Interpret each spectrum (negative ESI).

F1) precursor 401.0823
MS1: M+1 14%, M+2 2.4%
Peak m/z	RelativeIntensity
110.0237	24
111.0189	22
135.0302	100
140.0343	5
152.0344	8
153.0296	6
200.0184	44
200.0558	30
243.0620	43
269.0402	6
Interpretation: Formula: undetermined. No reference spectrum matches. RT = 3.2 min CE 30.

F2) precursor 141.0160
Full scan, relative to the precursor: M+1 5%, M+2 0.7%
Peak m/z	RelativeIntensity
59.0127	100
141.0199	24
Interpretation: Best ion formula, uncertain: C4H6NaO4-. This ion alone may not settle the call. Estimated probability 0.52. RT = 1.2 min CE 30.
Peak formulas, by exact mass: 59.0127 C2H3O2- loss of C2H3NaO2

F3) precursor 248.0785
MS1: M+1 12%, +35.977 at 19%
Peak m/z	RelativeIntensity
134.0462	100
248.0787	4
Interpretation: Ion C10H10N5O3-, likely [M-H]- of C10H11N5O3; structure open. Estimated probability 0.79. RT = 1.2 min CE 30.
Structure candidates for C10H11N5O3 [M-H]-, most likely first: Nc1ncnc2c1ncn2C1OC(CO)C2OC21 (0.33); 2-(6-aminopurin-9-yl)-5-methylideneoxolane-3,4-diol, C=C1OC(n2cnc3c(N)ncnc32)C(O)C1O (0.07); not listed (0.60)
Peak formulas, by exact mass: 134.0462 C5H4N5- loss of C5H6O3; 248.0787 C10H10N5O3- (precursor)

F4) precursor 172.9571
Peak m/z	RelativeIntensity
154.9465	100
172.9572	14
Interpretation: Reads as inorganic or metal-containing ion. Estimated probability 0.80. RT = 2.2 min CE 30.

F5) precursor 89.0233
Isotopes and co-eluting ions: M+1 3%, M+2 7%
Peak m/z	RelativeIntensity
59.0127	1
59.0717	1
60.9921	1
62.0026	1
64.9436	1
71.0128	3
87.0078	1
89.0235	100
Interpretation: Losses from the precursor: H2O to 71.0128, C2H4 to 60.9921, CH2O to 59.0127. Formula: undetermined. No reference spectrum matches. RT = 2.2 min CE 30.

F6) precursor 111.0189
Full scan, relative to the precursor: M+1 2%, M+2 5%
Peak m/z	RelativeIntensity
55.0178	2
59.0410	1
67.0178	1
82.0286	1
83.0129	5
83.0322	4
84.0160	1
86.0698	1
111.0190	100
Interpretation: Formula: undetermined. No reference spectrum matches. RT = 3.3 min CE 30.

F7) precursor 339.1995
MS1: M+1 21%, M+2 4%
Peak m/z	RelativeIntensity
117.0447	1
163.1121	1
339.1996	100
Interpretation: Best ion formula, uncertain: C19H31O3S-. A better scan would help confirm this. RT = 0.5 min CE 30.

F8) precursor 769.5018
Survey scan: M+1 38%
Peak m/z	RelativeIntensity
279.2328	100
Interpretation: Best ion formula, uncertain: C40H75NaO10P-. This ion alone may not settle the call. RT = 0.6 min CE 30.

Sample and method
Source: Mus musculus
Acquired on: Thermo Q Exactive HF-X Orbitrap
Sample metadata: treatment: fasting 18 h; method: HILIC negative mode; extract: acetonitrile/methanol/water 4/4/2; genotype: hepatic Pptc7 knockout; material: Liver; chromatography: HILIC; Merck ZIC-HILIC (2.1x100 mm, 3.5 μm)
Data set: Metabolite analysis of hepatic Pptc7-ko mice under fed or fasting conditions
